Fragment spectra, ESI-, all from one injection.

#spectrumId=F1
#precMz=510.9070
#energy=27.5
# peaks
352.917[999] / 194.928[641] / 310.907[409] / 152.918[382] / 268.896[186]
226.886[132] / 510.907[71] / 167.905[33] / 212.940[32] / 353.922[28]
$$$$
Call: Reads as inorganic or metal-containing ion.

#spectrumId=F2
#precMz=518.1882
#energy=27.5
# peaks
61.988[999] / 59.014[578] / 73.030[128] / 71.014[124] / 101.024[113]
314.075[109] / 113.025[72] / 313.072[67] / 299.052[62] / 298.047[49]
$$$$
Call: Ion formula probably C22H32NO13-.

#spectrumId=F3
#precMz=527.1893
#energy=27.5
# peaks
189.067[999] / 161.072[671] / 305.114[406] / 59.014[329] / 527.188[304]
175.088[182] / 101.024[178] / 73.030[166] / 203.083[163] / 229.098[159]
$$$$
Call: Losses from the precursor: C12H20O10 to 203.083. Fragments with one fitting formula: 101.024 C4H5O3-, 73.030 C3H5O2-, 59.014 C2H3O2-. Candidate ion formulas, none certain: C23H31N2O12- (93% of fragment height); C24H35N2O7S2- (96% of fragment height). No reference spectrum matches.

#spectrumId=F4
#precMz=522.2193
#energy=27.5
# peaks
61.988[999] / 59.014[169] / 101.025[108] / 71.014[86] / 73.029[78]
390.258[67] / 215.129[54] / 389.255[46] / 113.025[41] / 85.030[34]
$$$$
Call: Fragments with one fitting formula: 101.025 C4H5O3-, 73.029 C3H5O2-, 71.014 C3H3O2-, 59.014 C2H3O2-. No confident formula. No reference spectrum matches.

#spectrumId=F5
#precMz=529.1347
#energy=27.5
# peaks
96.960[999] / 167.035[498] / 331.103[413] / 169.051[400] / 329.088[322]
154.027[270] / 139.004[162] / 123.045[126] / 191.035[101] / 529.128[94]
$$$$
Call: Fragments with one fitting formula: 169.051 C8H9O4-, 123.045 C7H7O2-. No confident formula. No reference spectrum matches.

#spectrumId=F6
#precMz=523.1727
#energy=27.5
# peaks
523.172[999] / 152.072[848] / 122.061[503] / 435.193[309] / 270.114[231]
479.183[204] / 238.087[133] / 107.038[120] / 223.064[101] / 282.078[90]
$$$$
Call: Losses from the precursor: CO2 to 479.183. Fragments with one fitting formula: 152.072 C8H10NO2-, 122.061 C7H8NO-. Candidate ion formulas, none certain: C27H27N2O9- (89% of fragment height). If right, neutral C27H28N2O9, [M-H]-. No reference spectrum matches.

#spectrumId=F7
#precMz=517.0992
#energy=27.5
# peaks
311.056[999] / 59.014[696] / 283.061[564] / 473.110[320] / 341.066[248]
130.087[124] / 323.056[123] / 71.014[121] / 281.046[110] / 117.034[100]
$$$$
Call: Losses from the precursor: CO2 to 473.110, C6H8O6 to 341.066. Tentatively O=C(O)CC(=O)OCC1OC(c2c(O)cc(O)c3c(=O)cc(-c4ccc(O)cc4)oc23)C(O)C(O)C1O (C24H22O13, [M-H]-).
Candidates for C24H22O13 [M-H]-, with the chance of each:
58% O=C(O)CC(=O)OCC1OC(c2c(O)cc(O)c3c(=O)cc(-c4ccc(O)cc4)oc23)C(O)C(O)C1O
42% something else

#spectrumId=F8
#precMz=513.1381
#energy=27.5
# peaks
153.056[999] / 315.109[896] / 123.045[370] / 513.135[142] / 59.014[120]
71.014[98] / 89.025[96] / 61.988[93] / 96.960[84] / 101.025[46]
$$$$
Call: Fragments with one fitting formula: 153.056 C8H9O3-, 123.045 C7H7O2-, 89.025 C3H5O3-, 71.014 C3H3O2-, 59.014 C2H3O2-. No confident formula. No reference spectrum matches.

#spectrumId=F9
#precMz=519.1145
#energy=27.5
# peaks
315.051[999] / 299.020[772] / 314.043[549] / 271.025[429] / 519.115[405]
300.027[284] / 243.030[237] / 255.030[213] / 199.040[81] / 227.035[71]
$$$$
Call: [M-H]- of C24H24O13; a weak lead is isorhamnetin 3-(6''-acetylgalactoside), COc1cc(-c2oc3cc(O)cc(O)c3c(=O)c2OC2OC(COC(C)=O)C(O)C(O)C2O)ccc1O or something close to it.
Candidates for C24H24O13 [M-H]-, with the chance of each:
20% isorhamnetin 3-(6''-acetylgalactoside), COc1cc(-c2oc3cc(O)cc(O)c3c(=O)c2OC2OC(COC(C)=O)C(O)C(O)C2O)ccc1O
80% something else

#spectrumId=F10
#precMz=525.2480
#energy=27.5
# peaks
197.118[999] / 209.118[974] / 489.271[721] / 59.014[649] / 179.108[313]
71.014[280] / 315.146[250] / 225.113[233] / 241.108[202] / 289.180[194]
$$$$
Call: Losses from the precursor: HCl to 489.271. Fragments with one fitting formula: 71.014 C3H3O2-, 59.014 C2H3O2-. No confident formula. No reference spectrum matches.

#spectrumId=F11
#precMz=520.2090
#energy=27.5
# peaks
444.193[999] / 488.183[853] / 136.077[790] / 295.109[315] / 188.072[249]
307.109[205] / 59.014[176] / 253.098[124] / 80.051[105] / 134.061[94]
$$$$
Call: Losses from the precursor: CH4O to 488.183. Fragments with one fitting formula: 136.077 C8H10NO-, 80.051 C5H6N-, 59.014 C2H3O2-. Candidate ion formulas, none certain: C28H30N3O7- (93% of fragment height). If right, neutral C28H31N3O7, [M-H]-. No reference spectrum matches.

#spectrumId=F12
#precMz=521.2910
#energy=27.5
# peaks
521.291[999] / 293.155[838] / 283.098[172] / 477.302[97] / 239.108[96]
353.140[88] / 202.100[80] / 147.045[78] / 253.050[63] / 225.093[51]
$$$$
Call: Losses from the precursor: CO2 to 477.302. Ion formula probably C32H41O6-.

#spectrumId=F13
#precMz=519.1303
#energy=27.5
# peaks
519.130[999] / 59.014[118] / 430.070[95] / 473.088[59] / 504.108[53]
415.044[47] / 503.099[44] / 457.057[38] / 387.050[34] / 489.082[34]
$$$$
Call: Losses from the precursor: C2H6O to 473.088. Ion formula probably C28H23O10-.

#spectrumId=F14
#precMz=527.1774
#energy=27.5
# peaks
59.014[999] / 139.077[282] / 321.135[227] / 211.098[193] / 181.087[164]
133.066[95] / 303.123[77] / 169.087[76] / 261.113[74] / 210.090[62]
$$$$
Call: Ion formula probably C24H31O13-.

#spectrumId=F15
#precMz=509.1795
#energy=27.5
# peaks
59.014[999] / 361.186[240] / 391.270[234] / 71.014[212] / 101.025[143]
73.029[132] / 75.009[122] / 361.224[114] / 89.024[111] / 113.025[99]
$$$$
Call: Fragments with one fitting formula: 101.025 C4H5O3-, 75.009 C2H3O3-, 73.029 C3H5O2-, 71.014 C3H3O2-, 59.014 C2H3O2-. No confident formula. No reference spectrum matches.

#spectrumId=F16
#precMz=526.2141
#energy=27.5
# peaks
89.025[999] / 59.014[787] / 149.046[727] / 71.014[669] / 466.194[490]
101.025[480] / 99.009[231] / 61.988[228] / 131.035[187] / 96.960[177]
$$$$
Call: Losses from the precursor: C2H4O2 to 466.194. Fragments with one fitting formula: 149.046 C5H9O5-, 101.025 C4H5O3-, 89.025 C3H5O3-, 71.014 C3H3O2-, 59.014 C2H3O2-. No confident formula. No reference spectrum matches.

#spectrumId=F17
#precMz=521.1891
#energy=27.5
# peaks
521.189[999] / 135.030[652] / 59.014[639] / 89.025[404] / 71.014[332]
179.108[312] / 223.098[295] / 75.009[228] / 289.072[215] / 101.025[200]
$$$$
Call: C22H33O14-; most likely C22H34O14 as [M-H]-. No structure assigned.

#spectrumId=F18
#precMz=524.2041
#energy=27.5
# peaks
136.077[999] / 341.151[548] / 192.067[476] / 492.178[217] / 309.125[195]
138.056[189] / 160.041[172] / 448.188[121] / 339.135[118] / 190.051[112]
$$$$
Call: Losses from the precursor: CH4O to 492.178. Fragments with one fitting formula: 138.056 C7H8NO2-, 136.077 C8H10NO-. Candidate ion formulas, none certain: C27H30N3O8- (97% of fragment height). If right, neutral C27H31N3O8, [M-H]-. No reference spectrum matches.

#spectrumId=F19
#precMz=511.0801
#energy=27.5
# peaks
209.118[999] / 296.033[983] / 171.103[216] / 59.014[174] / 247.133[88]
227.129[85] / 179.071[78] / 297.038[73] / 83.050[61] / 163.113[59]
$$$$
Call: Fragments with one fitting formula: 171.103 C9H15O3-, 163.113 C11H15O-, 83.050 C5H7O-, 59.014 C2H3O2-. No confident formula. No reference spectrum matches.

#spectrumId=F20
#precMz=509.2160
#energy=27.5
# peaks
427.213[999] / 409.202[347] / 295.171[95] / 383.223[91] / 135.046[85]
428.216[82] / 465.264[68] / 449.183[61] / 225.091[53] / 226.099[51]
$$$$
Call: No confident formula. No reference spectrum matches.

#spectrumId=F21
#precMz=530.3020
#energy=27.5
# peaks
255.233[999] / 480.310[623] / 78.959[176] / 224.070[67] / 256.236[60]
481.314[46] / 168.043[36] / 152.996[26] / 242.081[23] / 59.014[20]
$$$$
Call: Probably LPC 16:0, C24H50NO7P, as [M+Cl]-.

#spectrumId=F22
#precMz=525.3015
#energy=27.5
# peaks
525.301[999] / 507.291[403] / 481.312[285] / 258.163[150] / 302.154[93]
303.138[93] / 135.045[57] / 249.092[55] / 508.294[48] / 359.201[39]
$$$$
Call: Losses from the precursor: H2O to 507.291, CO2 to 481.312. Candidate ion formulas, none certain: C27H45N2O6S- (92% of fragment height). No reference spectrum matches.

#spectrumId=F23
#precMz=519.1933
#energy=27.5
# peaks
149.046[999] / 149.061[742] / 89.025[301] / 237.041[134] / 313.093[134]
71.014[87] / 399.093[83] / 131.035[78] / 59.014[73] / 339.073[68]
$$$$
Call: Fragments with one fitting formula: 149.046 C5H9O5-, 131.035 C5H7O4-, 89.025 C3H5O3-, 71.014 C3H3O2-, 59.014 C2H3O2-. No confident formula. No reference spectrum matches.

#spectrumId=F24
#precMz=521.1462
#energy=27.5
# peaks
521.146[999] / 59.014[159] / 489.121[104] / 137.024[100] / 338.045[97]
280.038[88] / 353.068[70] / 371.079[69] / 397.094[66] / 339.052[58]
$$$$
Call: Losses from the precursor: CH4O to 489.121. Fragments with one fitting formula: 59.014 C2H3O2-. No confident formula. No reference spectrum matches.

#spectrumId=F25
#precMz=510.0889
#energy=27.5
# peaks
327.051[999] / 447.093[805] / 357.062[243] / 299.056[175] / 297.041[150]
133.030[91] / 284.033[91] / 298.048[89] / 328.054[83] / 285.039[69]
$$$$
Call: Ion formula probably C21H20NO14-.

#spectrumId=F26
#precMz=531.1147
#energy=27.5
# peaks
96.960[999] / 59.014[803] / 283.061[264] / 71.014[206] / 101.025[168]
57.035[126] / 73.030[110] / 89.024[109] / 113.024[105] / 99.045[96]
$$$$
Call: Fragments with one fitting formula: 101.025 C4H5O3-, 73.030 C3H5O2-, 71.014 C3H3O2-, 59.014 C2H3O2-, 57.035 C3H5O-. No confident formula. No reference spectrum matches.

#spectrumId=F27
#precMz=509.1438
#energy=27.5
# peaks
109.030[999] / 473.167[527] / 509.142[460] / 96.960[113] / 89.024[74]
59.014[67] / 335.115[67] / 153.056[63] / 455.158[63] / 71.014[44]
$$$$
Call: Losses from the precursor: HCl to 473.167. Fragments with one fitting formula: 153.056 C8H9O3-, 109.030 C6H5O2-, 89.024 C3H5O3-, 59.014 C2H3O2-. No confident formula. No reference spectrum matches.

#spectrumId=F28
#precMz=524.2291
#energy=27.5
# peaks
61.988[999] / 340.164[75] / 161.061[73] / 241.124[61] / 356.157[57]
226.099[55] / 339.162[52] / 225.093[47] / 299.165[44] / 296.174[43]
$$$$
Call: Ion formula probably C29H34NO8-.

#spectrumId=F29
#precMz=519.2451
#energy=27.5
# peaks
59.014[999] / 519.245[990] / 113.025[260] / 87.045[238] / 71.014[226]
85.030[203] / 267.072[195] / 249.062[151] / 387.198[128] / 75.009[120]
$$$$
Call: Ion formula probably C24H39O12-.

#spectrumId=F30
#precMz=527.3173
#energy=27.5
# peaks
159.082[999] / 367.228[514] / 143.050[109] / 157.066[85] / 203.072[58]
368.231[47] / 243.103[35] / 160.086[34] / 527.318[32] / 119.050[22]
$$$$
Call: Candidate ion formulas, none certain: C35H43O4- (84% of fragment height). If right, neutral C35H44O4, [M-H]-. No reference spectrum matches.

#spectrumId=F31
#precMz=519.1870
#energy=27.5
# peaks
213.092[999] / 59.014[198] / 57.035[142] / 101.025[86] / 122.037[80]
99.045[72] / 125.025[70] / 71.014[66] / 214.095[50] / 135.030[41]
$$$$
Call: C26H31O11-; most likely C26H32O11 as [M-H]-. No structure assigned.

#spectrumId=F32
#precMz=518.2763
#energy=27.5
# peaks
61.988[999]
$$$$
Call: Ion formula probably C28H40NO8-.

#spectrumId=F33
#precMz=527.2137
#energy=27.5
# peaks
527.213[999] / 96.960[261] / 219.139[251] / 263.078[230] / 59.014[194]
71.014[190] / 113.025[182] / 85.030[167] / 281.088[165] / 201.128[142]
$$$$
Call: Ion formula probably C25H35O12-.

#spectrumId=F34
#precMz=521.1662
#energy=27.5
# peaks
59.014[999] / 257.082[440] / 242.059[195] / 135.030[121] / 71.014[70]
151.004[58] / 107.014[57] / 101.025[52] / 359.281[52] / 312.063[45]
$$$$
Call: Ion formula probably C25H29O12-.

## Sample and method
Study organism: Amorpha fruticosa
Instrument: Q Exactive
Study: Reference metabolome of Amorpha fruticosa, several tissues, redundant spectra removed
